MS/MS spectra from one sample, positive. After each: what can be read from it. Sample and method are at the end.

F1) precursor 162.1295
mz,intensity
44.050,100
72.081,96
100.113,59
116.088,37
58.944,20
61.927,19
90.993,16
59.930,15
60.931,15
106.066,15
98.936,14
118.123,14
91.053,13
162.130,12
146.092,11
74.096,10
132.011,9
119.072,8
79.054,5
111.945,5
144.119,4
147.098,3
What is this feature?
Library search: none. No confident formula. Mass differences fit C2H6O to 116.088, C4H8 to 106.066. Low-mass fragments fit 74.096 C4H12N+, 72.081 C4H10N+, 44.050 C2H6N+. RT 1793 s.

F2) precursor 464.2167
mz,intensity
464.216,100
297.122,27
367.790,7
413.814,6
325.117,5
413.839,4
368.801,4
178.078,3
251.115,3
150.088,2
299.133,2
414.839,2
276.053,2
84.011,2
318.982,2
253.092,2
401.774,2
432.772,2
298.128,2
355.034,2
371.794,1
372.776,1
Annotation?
Tentative composition C26H30N3O5+. This scan alone may not settle the call. RT 1755 s.

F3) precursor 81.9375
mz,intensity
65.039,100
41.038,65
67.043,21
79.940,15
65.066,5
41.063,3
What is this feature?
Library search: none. No confident formula. RT 1791 s.

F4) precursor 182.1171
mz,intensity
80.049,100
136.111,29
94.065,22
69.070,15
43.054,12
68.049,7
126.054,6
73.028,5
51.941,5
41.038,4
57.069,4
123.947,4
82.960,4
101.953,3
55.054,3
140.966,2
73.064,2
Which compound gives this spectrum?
Main product ions: 136.111 C9H14N+, 94.065 C6H8N+, 80.049 C5H6N+, 69.070 C5H9+. Tentatively 4-methyl-2-(1h-pyrrol-1-yl)pentanoic acid, CC(C)CC(C(=O)O)n1cccc1 (C10H15NO2, [M+H]+). RT 1757 s.
Possible structures for C10H15NO2 [M+H]+ (probability): 4-methyl-2-(1h-pyrrol-1-yl)pentanoic acid, CC(C)CC(C(=O)O)n1cccc1, p=0.69; 3-methyl-2-(pyrrol-1-ylmethyl)butanoic acid, CC(C)C(Cn1cccc1)C(=O)O, p=0.03; other, p=0.28

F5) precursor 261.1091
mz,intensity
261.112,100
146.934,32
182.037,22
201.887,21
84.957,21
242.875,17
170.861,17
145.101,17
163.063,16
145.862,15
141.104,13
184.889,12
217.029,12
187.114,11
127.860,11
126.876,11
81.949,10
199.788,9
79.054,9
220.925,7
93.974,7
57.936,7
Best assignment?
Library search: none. No confident formula. Low-mass fragments fit 145.101 C11H13+, 79.054 C6H7+. RT 1790 s.

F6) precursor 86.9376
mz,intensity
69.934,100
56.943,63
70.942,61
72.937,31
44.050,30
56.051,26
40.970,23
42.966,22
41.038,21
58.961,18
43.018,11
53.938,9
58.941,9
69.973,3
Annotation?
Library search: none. No confident formula. RT 1801 s.

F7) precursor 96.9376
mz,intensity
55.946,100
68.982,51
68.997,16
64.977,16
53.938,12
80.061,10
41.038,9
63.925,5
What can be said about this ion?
Likely inorganic or metal-containing ion. RT 1782 s.

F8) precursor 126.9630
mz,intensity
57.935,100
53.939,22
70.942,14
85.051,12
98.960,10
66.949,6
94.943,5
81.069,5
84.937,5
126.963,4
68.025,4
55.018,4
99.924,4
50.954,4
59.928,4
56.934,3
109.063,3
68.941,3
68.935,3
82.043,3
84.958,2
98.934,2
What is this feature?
Likely inorganic or metal-containing ion. RT 1776 s.

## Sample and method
Species: Homo sapiens
Mass spectrometer: 6545 Q-TOF LC/MS
Study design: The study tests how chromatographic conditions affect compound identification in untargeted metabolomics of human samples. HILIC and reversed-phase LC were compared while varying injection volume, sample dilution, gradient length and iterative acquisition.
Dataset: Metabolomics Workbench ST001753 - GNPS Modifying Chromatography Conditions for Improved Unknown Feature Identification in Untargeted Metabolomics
